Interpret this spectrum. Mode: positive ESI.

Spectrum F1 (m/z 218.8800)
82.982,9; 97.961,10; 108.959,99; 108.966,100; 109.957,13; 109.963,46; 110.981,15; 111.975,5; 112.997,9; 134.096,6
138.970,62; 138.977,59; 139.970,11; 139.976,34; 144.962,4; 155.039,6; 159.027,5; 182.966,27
Reads as inorganic or metal-containing ion. Confidence 0.80. Eluted at 0.4 min.

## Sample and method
Source given for the study: cover crops
Study design: Root exudates of about 19 cover crop species were profiled by untapped LC-MS/MS in data-dependent acquisition mode. Each species has about three replicates, alongside pooled QC and blank samples. The design supports comparing exudate profiles between species.
Preparation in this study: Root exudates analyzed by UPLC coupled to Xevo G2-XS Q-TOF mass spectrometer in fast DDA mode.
Run details: material: root exudate
Dataset: CoverCrop RootExudates LCMS/MS DDA
MassIVE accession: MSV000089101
